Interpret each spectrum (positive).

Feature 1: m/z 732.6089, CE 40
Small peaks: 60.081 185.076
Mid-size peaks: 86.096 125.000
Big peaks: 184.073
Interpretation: The ion is C41H84N2O6P+. What was isolated is the M+1 isotope of that ion. The spectrum may be mixed. tR 94 s.

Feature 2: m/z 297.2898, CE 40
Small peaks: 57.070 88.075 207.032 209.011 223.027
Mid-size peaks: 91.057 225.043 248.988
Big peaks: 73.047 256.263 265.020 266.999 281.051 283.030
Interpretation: Tentative composition C18H37N2O+. A better scan would help confirm this. Some main peaks are unassigned, so the spectrum may be mixed. The spectrum may be mixed. tR 93 s.

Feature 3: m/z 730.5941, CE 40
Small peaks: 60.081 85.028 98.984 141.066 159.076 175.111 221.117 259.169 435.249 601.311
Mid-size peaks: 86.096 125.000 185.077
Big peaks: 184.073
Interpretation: Probably SM 36:2;O2, C41H81N2O6P, as [M+H]+. What was isolated is the M+1 isotope of that ion. The spectrum may be mixed. tR 93 s.

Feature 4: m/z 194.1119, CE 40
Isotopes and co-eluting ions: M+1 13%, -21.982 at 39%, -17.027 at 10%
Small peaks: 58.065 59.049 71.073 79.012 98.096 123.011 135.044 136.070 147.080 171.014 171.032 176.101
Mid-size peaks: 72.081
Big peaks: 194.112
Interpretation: Ion C9H19ClNO+, likely [M+H]+ of C9H18ClNO; structure open. Class: Oxazinanes. What was isolated is the M+2 isotope of that ion. tR 97 s.

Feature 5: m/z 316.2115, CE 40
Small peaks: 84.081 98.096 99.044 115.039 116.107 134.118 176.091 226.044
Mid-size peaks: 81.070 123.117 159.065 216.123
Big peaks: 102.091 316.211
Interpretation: Tentatively COC(=O)CCC(=O)OCCN1C(C)(C)CC(O)CC1(C)C or a related isomer (C16H29NO5, [M+H]+). tR 92 s.
Peak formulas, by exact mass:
- 81.070 C6H9+
- 84.081 C5H10N+
- 98.096 C6H12N+
- 99.044 C5H7O2+
- 102.091 C5H12NO+
- 115.039 C5H7O3+
- 116.107 C6H14NO+
- 123.117 C9H15+
- 134.118 C6H16NO2+
- 159.065 C7H11O4+
- 176.091 C7H14NO4+
- 216.123 C10H18NO4+
- 316.211 C16H30NO5+ precursor
Structure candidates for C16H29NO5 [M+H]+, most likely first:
- COC(=O)CCC(=O)OCCN1C(C)(C)CC(O)CC1(C)C, p=32%
- C=C(CC(=O)OC)OOCCN1C(C)(C)CC(O)CC1(C)C, p=6%
- COC(=O)CCC(=O)OCCN1C(C)(C)CCC(O)C1(C)C, p=5%
- COC(=O)CCC(=O)OC1CC(C)(C)N(CCO)C(C)(C)C1 (in silico), p=3%
- not listed, p=54%

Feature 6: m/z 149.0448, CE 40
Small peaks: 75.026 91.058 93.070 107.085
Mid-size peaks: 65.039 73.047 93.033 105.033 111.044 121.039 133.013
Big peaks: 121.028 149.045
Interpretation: Small ions: 111.044 C6H7O2+, 93.033 C6H5O+. The spectrum may be mixed. tR 93 s.

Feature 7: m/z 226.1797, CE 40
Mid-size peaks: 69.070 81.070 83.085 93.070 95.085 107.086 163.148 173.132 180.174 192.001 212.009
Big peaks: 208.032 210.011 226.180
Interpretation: Tentative composition C13H24NO2+. The spectrum may be mixed. tR 92 s.
Peak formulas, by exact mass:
- 69.070 C5H9+
- 81.070 C6H9+
- 83.085 C6H11+
- 93.070 C7H9+
- 95.085 C7H11+
- 107.086 C8H11+
- 163.148 C12H19+ (CH5NO2 lost)
- 173.132 C13H17+ (2 H2O + NH3 lost)
- 180.174 C12H22N+ (CH2O2 lost)
- 226.180 C13H24NO2+ precursor

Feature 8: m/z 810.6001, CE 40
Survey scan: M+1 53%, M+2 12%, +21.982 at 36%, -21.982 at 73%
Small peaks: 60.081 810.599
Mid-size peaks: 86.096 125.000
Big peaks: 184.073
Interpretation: Tentative composition C44H86NNaO8P+. Class: Glycerophospholipids. This ion alone may not settle the call. tR 94 s.
Peak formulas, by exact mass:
- 86.096 C5H12N+
- 810.599 C44H86NNaO8P+ precursor

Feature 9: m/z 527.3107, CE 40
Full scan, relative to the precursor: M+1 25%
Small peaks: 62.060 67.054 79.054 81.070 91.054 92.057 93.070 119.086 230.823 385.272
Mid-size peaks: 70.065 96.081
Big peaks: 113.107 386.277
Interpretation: Ranked ion formulas (unconfirmed): C30H43N2O6+ 0.64. Assuming C30H43N2O6+: fragment formulas: 385.272 C25H37O3+, 119.086 C9H11+, 113.107 C6H13N2+, 96.081 C6H10N+, 93.070 C7H9+, 91.054 C7H7+, 79.054 C6H7+, 70.065 C4H8N+, 67.054 C5H7+, 62.060 C2H8NO+. tR 95 s.

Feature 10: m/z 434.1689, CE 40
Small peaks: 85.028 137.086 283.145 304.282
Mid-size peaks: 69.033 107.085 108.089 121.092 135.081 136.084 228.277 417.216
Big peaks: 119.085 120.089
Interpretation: Small ions: 119.085 C9H11+, 107.085 C8H11+, 85.028 C4H5O2+, 69.033 C4H5O+. The spectrum may be mixed. tR 94 s.

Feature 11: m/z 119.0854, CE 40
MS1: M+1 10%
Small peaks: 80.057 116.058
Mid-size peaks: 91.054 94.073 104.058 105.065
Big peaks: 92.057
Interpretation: The ion is C9H11+. Possibly formed in the source. Some main peaks are unassigned, so the spectrum may be mixed. tR 97 s.

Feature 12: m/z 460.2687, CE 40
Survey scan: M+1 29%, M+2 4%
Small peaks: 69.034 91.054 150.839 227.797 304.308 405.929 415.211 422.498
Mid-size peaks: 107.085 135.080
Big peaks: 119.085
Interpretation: Ranked ion formulas (unconfirmed): C26H38NO6+ 0.88. Assuming C26H38NO6+: fragments: 415.211 C24H31O6+, 135.080 C9H11O+, 119.085 C9H11+, 107.085 C8H11+, 91.054 C7H7+. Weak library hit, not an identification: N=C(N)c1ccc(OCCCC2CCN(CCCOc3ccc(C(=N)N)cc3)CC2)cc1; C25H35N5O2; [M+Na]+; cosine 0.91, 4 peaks. tR 93 s.

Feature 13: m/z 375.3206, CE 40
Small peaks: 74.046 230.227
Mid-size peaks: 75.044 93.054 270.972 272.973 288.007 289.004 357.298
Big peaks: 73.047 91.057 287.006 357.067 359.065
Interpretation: Small ions: 93.054 C3H9O3+, 75.044 C3H7O2+. tR 94 s.

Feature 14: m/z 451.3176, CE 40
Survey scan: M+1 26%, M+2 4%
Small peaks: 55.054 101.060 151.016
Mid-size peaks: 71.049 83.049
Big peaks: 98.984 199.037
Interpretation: Ranked ion formulas (unconfirmed): C23H48O6P+ 0.88; C28H44NaO3+ 0.10. If right, neutral C23H47O6P, [M+H]+. Assuming C23H48O6P+: fragment formulas: 199.037 C5H12O6P+, 98.984 H4O4P+, 83.049 C5H7O+, 71.049 C4H7O+. tR 93 s.

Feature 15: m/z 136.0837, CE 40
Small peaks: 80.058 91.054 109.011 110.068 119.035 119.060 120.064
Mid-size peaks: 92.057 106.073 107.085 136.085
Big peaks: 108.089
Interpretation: The ion is C9H11O+. What was isolated is the M+1 isotope of that ion. tR 94 s.

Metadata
MS platform: Thermo Q Exactive HF-X Orbitrap
Study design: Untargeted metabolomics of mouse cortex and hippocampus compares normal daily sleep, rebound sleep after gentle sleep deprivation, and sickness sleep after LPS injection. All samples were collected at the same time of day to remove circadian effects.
Run type: pooled QC
Method: data-dependent MS/MS, positive mode
Sample: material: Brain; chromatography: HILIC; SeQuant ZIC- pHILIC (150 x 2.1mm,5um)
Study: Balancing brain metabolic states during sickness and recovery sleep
